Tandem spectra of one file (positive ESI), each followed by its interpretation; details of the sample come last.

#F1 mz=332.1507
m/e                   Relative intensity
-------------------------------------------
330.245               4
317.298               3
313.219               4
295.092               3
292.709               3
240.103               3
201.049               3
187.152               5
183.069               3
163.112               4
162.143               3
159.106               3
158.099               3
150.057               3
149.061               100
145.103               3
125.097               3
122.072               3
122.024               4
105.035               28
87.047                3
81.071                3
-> Tentative composition C18H22NO5+. Retention time: 231 s.
Peak formulas, by exact mass: 149.061: C9H9O2+ (C9H13NO3 lost); 105.035: C7H5O+

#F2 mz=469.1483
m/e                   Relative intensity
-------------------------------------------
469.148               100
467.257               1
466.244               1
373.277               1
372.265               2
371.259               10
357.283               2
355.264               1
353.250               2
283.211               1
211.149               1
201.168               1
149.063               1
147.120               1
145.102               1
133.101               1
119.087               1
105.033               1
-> Composition C23H26NaO9+; not identified further. Another ion of the same compound would help confirm this. Retention time: 232 s.

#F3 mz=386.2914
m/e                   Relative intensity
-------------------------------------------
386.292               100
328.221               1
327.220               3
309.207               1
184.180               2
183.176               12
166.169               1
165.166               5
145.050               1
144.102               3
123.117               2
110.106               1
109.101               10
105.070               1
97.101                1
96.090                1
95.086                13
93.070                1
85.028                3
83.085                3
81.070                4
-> Likely formula C21H39NO5 ([M+H]+, ion C21H40NO5+). Retention time: 237 s.
Peak formulas, by exact mass: 386.292: C21H40NO5+ (precursor); 327.220: C18H31O5+ (C3H9N lost); 183.176: C12H23O+; 165.166: C12H21+; 145.050: C6H9O4+; 144.102: C7H14NO2+; 123.117: C9H15+; 109.101: C8H13+; 105.070: C8H9+; 97.101: C7H13+; 95.086: C7H11+; 93.070: C7H9+; 85.028: C4H5O2+; 83.085: C6H11+; 81.070: C6H9+

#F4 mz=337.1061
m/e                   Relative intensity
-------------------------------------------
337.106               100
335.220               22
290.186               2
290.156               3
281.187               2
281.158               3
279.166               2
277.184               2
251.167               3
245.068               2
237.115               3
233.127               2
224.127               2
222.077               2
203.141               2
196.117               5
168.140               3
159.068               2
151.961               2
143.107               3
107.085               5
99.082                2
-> Composition C18H18NaO5+; not identified further. Another ion of the same compound would help confirm this. Retention time: 238 s.

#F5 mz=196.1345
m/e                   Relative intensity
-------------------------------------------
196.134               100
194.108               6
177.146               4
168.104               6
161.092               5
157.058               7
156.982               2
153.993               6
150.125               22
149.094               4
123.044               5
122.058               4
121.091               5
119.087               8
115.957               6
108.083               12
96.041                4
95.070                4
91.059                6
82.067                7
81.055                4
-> Tentative composition C11H18NO2+. Retention time: 238 s.

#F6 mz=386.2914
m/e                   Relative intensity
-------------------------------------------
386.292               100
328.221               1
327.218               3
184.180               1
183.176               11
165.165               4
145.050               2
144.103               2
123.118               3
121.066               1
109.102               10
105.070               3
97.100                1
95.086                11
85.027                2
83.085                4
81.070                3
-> Likely formula C21H39NO5 ([M+H]+, ion C21H40NO5+). Retention time: 239 s.
Peak formulas, by exact mass: 386.292: C21H40NO5+ (precursor); 327.218: C18H31O5+ (C3H9N lost); 183.176: C12H23O+; 165.165: C12H21+; 145.050: C6H9O4+; 144.103: C7H14NO2+; 123.118: C9H15+; 121.066: C8H9O+; 109.102: C8H13+; 105.070: C8H9+; 97.100: C7H13+; 95.086: C7H11+; 83.085: C6H11+; 81.070: C6H9+

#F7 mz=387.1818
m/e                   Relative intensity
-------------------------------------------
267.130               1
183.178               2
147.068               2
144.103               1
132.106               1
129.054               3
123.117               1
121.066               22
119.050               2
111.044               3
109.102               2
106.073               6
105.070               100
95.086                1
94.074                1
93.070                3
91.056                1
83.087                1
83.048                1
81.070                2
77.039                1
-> [M+H]+ of C22H26O6; best candidate, uncertain: Cc1ccc(C2OC3COC(c4ccc(C)cc4)OC3C(C(O)CO)O2)cc1. Retention time: 241 s.
Peak formulas, by exact mass: 121.066: C8H9O+; 105.070: C8H9+
Ranked candidates for C22H26O6 [M+H]+: Cc1ccc(C2OC3COC(c4ccc(C)cc4)OC3C(C(O)CO)O2)cc1, p=0.51; Cc1ccc(C2OCC(C3OC(c4ccc(C)cc4)OC3C(O)CO)O2)cc1, p=0.05; Cc1ccc(C2OCC(C(O)C(O)C3COC(c4ccc(C)cc4)O3)O2)cc1, p=0.04; something else, p=0.40

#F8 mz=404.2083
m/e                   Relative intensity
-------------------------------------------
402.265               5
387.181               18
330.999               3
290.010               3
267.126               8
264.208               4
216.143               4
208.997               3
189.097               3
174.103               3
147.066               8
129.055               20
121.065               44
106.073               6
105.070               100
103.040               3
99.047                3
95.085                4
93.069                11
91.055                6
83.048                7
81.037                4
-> Likely formula C22H26O6 ([M+NH4]+, ion C22H30NO6+). Retention time: 243 s.
Peak formulas, by exact mass: 387.181: C22H27O6+ (NH3 lost); 147.066: C6H11O4+; 129.055: C6H9O3+; 121.065: C8H9O+; 105.070: C8H9+; 93.069: C7H9+; 91.055: C7H7+
Ranked candidates for C22H26O6 [M+NH4]+: Cc1ccc(C2OC3COC(c4ccc(C)cc4)OC3C(C(O)CO)O2)cc1, p=0.47; Cc1ccc(C2OCC(C(O)C(O)C3COC(c4ccc(C)cc4)O3)O2)cc1, p=0.09; Cc1ccccc1C1OC2COC(c3ccccc3C)OC2C(C(O)CO)O1, p=0.04; Cc1ccc(C2OCC(C3OC(c4ccc(C)cc4)OC3C(O)CO)O2)cc1, p=0.03; something else, p=0.37

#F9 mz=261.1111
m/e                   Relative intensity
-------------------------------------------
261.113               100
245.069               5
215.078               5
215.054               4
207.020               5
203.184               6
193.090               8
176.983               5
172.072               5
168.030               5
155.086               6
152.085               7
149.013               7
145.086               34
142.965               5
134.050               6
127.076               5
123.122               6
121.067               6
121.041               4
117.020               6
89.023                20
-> Tentative composition C13H18NaO4+. This scan alone may not settle the call. Retention time: 244 s.
Peak formulas, by exact mass: 261.113: C13H18NaO4+ (precursor); 155.086: C12H11+ (CH7NaO4 lost); 145.086: C7H13O3+ (C6H5NaO lost); 127.076: C7H11O2+ (C6H7NaO2 lost); 121.067: C8H9O+ (C5H9NaO3 lost); 117.020: C4H5O4+ (C9H13Na lost); 89.023: C3H5O3+ (C10H13NaO lost)

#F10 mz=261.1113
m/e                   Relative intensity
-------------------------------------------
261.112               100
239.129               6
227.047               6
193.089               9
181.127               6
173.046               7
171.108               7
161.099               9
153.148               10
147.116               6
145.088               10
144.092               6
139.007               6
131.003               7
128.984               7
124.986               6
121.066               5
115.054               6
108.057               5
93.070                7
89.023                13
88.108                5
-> Tentative composition C13H18NaO4+. This scan alone may not settle the call. Retention time: 244 s.

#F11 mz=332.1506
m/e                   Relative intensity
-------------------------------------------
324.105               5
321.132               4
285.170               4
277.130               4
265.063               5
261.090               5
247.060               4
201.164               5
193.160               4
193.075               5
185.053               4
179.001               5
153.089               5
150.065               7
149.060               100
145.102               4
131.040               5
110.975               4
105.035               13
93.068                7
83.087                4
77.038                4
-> Tentative composition C18H22NO5+. Retention time: 245 s.
Peak formulas, by exact mass: 261.090: C18H13O2+ (H9NO3 lost); 247.060: C13H11O5+ (C5H11N lost); 201.164: C15H21+ (C3HNO5 lost); 149.060: C9H9O2+ (C9H13NO3 lost); 105.035: C7H5O+; 83.087: C6H11+; 77.038: C6H5+

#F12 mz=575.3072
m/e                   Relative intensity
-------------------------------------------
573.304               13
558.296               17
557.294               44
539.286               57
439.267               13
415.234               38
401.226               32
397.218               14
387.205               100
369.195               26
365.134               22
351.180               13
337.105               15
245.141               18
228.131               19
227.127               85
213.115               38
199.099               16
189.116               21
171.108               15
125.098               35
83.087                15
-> Tentative composition C28H47O12+. Retention time: 247 s.
Peak formulas, by exact mass: 557.294: C28H45O11+ (H2O lost); 539.286: C28H43O10+ (2 H2O lost); 439.267: C24H39O7+ (C4H8O5 lost); 415.234: C21H35O8+ (C7H12O4 lost); 387.205: C19H31O8+ (C9H16O4 lost); 369.195: C19H29O7+; 351.180: C19H27O6+; 245.141: C12H21O5+; 227.127: C12H19O4+; 213.115: C11H17O4+; 199.099: C10H15O4+; 125.098: C8H13O+; 83.087: C6H11+

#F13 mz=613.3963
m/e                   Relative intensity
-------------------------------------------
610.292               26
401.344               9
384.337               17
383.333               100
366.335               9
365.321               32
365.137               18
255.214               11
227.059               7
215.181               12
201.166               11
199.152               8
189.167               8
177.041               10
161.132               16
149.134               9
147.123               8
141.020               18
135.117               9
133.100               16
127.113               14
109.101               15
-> Likely formula C33H56O10 ([M+H]+, ion C33H57O10+). Retention time: 249 s.
Peak formulas, by exact mass: 401.344: C27H45O2+; 383.333: C27H43O+; 255.214: C19H27+; 215.181: C16H23+; 201.166: C15H21+; 177.041: C6H9O6+; 161.132: C12H17+; 149.134: C11H17+; 141.020: C6H5O4+; 135.117: C10H15+; 133.100: C10H13+; 127.113: C8H15O+; 109.101: C8H13+

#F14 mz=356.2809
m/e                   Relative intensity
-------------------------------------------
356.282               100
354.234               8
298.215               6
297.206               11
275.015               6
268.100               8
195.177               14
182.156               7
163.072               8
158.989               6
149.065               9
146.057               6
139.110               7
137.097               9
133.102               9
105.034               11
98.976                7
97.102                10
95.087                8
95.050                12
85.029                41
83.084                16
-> Tentative composition C20H38NO4+. Retention time: 249 s.

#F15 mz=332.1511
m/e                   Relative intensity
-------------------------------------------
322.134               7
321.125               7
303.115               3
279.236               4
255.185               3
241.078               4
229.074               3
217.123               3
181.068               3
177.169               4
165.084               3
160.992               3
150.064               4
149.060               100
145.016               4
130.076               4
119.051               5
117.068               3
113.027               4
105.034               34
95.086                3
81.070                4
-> Tentative composition C18H22NO5+. Retention time: 249 s.
Peak formulas, by exact mass: 149.060: C9H9O2+ (C9H13NO3 lost); 119.051: C8H7O+; 105.034: C7H5O+; 81.070: C6H9+

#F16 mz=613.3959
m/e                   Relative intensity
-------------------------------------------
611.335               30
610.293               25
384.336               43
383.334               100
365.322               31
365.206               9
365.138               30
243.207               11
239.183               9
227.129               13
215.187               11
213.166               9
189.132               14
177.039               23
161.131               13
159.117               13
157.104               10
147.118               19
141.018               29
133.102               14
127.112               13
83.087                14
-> Tentative composition C33H57O10+. Likely class: Steroids and steroid derivatives. Retention time: 250 s.
Peak formulas, by exact mass: 383.334: C27H43O+; 227.129: C12H19O4+; 213.166: C16H21+; 177.039: C6H9O6+; 159.117: C12H15+; 147.118: C11H15+; 141.018: C6H5O4+; 133.102: C10H13+; 127.112: C8H15O+; 83.087: C6H11+
Ranked candidates for C33H56O10 [M+H]+: cholestane-3,7,12,25-tetrol-3-glucuronide, CC(CCCC(C)(C)O)C1CCC2C3C(O)CC4CC(OC5OC(C(=O)O)C(O)C(O)C5O)CCC4(C)C3CC(O)C12C, p=0.19; something else, p=0.81

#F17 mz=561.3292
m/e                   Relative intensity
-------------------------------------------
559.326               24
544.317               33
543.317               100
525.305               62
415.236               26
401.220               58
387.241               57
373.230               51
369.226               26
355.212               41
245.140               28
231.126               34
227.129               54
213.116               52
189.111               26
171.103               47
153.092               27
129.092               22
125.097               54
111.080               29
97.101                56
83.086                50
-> Tentative composition C28H49O11+. Retention time: 251 s.
Peak formulas, by exact mass: 543.317: C28H47O10+ (H2O lost); 525.305: C28H45O9+ (2 H2O lost); 415.236: C21H35O8+ (C7H14O3 lost); 401.220: C20H33O8+ (C8H16O3 lost); 387.241: C20H35O7+ (C8H14O4 lost); 369.226: C20H33O6+ (C8H16O5 lost); 355.212: C19H31O6+; 245.140: C12H21O5+; 231.126: C11H19O5+; 227.129: C12H19O4+; 171.103: C9H15O3+; 153.092: C9H13O2+; 129.092: C7H13O2+; 125.097: C8H13O+; 111.080: C7H11O+; 97.101: C7H13+; 83.086: C6H11+

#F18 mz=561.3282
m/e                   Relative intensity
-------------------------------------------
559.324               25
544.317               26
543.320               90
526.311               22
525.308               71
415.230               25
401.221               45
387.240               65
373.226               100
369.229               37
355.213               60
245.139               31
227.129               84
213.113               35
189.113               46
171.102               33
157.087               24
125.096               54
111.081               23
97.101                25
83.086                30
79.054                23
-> Tentative composition C28H49O11+. Retention time: 251 s.
Peak formulas, by exact mass: 543.320: C28H47O10+ (H2O lost); 525.308: C28H45O9+ (2 H2O lost); 401.221: C20H33O8+ (C8H16O3 lost); 387.240: C20H35O7+ (C8H14O4 lost); 373.226: C19H33O7+ (C9H16O4 lost); 369.229: C20H33O6+ (C8H16O5 lost); 355.213: C19H31O6+; 245.139: C12H21O5+; 227.129: C12H19O4+; 213.113: C11H17O4+; 189.113: C9H17O4+; 171.102: C9H15O3+; 157.087: C8H13O3+; 125.096: C8H13O+; 111.081: C7H11O+; 97.101: C7H13+; 83.086: C6H11+; 79.054: C6H7+

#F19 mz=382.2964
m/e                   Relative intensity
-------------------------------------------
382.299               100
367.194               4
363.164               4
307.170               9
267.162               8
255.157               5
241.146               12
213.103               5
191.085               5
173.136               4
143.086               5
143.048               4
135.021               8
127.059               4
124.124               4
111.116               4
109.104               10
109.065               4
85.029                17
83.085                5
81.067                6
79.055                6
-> Tentative composition C22H40NO4+. Retention time: 252 s.

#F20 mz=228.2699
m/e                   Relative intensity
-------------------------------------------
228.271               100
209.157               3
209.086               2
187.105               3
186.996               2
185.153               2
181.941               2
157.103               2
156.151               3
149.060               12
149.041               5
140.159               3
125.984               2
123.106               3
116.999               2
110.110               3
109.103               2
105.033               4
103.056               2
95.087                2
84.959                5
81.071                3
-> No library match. No confident formula. Retention time: 252 s.

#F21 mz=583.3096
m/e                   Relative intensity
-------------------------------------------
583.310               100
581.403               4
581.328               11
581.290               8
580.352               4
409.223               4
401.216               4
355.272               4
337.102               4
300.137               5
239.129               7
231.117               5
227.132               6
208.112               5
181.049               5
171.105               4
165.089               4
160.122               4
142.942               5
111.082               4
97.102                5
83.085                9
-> Composition C28H48NaO11+; not identified further. Another ion of the same compound would help confirm this. Retention time: 253 s.
Peak formulas, by exact mass: 583.310: C28H48NaO11+ (precursor); 239.129: C13H19O4+; 165.089: C8H14NaO2+; 111.082: C7H11O+; 97.102: C7H13+; 83.085: C6H11+

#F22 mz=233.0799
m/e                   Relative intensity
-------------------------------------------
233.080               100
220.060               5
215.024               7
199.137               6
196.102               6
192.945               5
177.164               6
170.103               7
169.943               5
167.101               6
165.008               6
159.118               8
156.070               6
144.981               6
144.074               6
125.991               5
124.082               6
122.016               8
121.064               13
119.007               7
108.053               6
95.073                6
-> Tentative composition C11H14NaO4+. This scan alone may not settle the call. Retention time: 253 s.

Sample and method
Sample origin: Homo sapiens
Acquired on: maXis
Study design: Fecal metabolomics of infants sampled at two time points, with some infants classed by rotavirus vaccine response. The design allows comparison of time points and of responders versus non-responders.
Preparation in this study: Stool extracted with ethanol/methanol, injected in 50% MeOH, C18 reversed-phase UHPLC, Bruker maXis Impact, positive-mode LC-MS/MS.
Clinical group: rotavirus vaccine non-responder
Material: stool
Recent antibiotic use: <1 month
Extract: ethanol extraction
Data set: CMI - UVA Fecal Metabolomics 10.11.2018
MassIVE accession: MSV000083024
